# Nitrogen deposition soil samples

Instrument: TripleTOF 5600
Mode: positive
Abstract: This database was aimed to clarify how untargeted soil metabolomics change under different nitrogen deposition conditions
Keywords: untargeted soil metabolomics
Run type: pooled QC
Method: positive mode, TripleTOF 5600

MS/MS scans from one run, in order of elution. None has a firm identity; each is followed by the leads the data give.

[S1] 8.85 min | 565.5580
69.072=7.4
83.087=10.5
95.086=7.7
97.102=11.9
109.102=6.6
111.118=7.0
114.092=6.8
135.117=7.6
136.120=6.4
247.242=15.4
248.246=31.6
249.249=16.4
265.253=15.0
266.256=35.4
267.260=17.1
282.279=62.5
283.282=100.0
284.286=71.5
Best ion formula, uncertain: C36H71N2O2+. What was isolated is the M+2 isotope of that ion.

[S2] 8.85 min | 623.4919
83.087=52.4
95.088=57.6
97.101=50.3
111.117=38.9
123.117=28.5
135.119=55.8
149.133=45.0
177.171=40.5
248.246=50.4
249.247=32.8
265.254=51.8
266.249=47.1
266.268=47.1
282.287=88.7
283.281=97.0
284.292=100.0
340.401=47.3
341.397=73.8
By mass alone: 149.133 C11H17+, 111.117 C8H15+, 97.101 C7H13+. Formula: undetermined. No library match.

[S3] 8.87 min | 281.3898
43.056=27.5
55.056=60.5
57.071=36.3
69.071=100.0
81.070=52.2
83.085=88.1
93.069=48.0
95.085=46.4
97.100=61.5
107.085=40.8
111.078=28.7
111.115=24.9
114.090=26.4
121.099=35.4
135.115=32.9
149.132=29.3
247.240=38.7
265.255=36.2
By mass alone: 81.070 C6H9+, 69.071 C5H9+. Formula: undetermined. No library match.

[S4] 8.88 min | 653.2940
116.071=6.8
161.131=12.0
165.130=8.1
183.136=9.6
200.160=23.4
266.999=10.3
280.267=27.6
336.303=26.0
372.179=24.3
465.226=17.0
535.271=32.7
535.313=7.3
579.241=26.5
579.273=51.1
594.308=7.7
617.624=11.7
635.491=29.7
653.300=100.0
Fragment formulas: 266.999 C7H7O11+, 183.136 C9H20NaO2+. Best ion formula, uncertain: C34H46NaO11+.

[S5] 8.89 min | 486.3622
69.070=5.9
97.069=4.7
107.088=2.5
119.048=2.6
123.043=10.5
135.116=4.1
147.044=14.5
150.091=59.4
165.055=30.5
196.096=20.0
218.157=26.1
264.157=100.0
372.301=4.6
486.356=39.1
Main product ions: 196.096 C10H14NO3+, 165.055 C9H9O3+, 150.091 C9H12NO+. The ion is C30H48NO4+. Confidence 0.97.

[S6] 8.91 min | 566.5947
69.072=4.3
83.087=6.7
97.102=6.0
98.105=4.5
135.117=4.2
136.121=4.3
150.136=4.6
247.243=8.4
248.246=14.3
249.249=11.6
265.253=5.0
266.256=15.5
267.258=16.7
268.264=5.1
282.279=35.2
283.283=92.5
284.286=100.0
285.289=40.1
By mass alone: 97.102 C7H13+, 83.087 C6H11+. Formula: undetermined. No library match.

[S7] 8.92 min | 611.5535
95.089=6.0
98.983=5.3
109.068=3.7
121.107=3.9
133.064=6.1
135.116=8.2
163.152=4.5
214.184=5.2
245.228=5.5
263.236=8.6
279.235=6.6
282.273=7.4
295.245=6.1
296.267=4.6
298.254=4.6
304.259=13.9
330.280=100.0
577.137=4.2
Best ion formula, uncertain: C38H72N2NaO2+. Another ion of the same compound would help confirm this. Confidence 0.63.

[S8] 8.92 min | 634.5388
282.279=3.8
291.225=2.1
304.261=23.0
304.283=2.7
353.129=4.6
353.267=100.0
Best ion formula, uncertain: C37H73NNaO5+. Another ion of the same compound would help confirm this. Confidence 0.78.

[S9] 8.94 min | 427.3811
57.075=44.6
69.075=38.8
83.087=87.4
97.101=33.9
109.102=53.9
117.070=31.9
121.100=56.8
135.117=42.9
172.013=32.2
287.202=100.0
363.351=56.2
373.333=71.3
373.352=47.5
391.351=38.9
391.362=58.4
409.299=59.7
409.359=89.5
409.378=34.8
Losses from the precursor: 2 H2O to 391.362, 3 H2O to 373.352. By mass alone: 135.117 C10H15+, 109.102 C8H13+, 97.101 C7H13+. Formula: undetermined. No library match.

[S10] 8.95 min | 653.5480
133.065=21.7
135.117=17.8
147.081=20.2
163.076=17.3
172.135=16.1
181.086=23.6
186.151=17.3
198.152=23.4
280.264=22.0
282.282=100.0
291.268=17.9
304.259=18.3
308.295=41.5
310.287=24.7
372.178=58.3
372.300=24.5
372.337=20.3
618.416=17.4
By mass alone: 172.135 C9H18NO2+, 135.117 C10H15+. Formula: undetermined. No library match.

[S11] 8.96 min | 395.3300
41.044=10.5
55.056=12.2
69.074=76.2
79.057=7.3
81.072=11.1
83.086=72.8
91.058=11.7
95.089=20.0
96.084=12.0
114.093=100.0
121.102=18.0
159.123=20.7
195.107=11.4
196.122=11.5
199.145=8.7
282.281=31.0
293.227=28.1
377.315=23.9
By mass alone: 121.102 C9H13+, 83.086 C6H11+. Formula: undetermined. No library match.

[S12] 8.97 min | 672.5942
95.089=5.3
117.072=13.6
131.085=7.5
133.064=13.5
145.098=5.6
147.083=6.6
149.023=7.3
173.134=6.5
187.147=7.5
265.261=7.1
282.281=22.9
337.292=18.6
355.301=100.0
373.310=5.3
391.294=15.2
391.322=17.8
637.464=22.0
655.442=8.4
By mass alone: 173.134 C13H17+, 131.085 C10H11+. Formula: undetermined. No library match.

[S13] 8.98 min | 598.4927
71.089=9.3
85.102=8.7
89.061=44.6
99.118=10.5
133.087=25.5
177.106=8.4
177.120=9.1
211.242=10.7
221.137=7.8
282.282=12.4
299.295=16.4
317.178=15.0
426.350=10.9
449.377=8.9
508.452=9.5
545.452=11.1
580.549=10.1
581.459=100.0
C31H68NO9+; most likely C31H64O9 as [M+NH4]+. No structure assigned. A better scan would help confirm this. Confidence 0.82.
Possible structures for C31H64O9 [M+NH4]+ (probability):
CCCCCCCCCCCCCCCOCCOCCOCCOCCOCCOCCOCCOCCO (0.30)
CC(C)CCCC(C)CCCC(C)CCOCCOCCOCCOCCOCCOCCOCCOCCO (0.03)
not listed (0.67)

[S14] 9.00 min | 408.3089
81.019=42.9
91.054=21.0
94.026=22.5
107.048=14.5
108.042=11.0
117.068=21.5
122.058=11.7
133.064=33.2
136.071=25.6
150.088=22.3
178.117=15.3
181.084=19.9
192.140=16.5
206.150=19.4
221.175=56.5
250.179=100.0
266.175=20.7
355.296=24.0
C22H43NNaO4+; most likely C22H43NO4 as [M+Na]+. No structure assigned. Another ion of the same compound would help confirm this. Confidence 0.71.

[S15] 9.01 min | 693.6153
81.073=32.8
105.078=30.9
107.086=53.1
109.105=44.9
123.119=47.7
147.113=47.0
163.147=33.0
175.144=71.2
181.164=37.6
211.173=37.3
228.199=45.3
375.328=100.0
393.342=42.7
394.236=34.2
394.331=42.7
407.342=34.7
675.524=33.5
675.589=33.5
Best ion formula, uncertain: C42H81N2O5+.

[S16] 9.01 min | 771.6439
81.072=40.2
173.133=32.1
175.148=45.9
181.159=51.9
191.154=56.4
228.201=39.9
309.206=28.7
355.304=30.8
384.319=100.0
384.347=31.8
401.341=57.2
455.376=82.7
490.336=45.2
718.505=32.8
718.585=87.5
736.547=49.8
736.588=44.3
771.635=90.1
By mass alone: 173.133 C13H17+. Formula: undetermined. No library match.

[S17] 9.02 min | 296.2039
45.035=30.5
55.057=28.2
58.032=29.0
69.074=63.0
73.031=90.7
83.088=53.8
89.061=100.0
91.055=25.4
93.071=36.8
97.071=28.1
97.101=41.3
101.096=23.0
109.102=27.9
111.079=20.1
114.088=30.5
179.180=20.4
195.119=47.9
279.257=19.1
By mass alone: 109.102 C8H13+, 97.101 C7H13+, 93.071 C7H9+. Formula: undetermined. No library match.

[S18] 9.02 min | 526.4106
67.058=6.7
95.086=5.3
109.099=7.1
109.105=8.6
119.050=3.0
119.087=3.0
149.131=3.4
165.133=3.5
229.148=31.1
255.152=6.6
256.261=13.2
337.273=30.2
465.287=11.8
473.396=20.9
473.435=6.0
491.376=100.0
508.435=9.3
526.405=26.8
Losses from the precursor: H2O + NH3 to 491.376. Assigned ions: 491.376 C30H51O5+, 337.273 C21H37O3+, 95.086 C7H11+. Best ion formula, uncertain: C30H56NO6+. Confidence 0.73.

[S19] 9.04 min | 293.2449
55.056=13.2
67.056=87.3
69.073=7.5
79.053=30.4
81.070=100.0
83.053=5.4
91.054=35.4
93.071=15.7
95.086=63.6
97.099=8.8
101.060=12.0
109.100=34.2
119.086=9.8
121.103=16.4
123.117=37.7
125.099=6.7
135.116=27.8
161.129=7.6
By mass alone: 93.071 C7H9+, 91.054 C7H7+, 81.070 C6H9+. Commonly read as 91.054 (benzyl or tropylium), though other structures fit. Formula: undetermined. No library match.

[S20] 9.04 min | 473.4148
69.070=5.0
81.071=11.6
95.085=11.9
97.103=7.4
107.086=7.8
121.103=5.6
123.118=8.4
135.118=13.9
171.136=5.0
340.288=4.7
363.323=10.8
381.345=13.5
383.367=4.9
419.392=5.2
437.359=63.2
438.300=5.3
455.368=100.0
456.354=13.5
By mass alone: 123.118 C9H15+, 95.085 C7H11+, 81.071 C6H9+. Formula: undetermined. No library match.

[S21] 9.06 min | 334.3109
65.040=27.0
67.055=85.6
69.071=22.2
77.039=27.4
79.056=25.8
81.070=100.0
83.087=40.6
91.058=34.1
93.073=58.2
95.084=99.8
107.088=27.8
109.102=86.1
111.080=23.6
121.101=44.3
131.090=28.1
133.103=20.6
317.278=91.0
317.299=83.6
Best ion formula, uncertain: C22H40NO+. A better scan would help confirm this.

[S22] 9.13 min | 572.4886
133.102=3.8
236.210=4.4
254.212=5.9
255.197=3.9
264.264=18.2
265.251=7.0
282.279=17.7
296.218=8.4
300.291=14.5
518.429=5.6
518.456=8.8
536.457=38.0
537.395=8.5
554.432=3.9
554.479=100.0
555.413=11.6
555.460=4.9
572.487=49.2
Losses from the precursor: H2O to 554.479. A weak lead: Cer 33:1;O5, C33H65NO6, [M+H]+. A better scan would help confirm this. Confidence 0.56.

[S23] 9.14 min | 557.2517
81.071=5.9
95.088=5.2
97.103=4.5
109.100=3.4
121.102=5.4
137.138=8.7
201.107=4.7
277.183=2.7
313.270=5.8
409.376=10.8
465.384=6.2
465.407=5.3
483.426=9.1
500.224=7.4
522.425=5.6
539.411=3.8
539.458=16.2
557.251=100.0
Best ion formula, uncertain: C32H38NaO7+. Another ion of the same compound would help confirm this.

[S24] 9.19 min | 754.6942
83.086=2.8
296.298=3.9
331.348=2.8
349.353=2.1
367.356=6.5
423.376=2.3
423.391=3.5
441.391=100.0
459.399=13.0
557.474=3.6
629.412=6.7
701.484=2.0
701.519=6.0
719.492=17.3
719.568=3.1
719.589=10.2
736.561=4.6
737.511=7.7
Peaks explained: 441.391 C27H53O4+, 367.356 C24H47O2+. Best ion formula, uncertain: C46H92NO6+.

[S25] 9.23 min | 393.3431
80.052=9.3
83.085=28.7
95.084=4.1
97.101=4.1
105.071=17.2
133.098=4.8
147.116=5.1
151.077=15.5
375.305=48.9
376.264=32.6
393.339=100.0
By mass alone: 97.101 C7H13+, 83.085 C6H11+. Formula: undetermined. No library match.
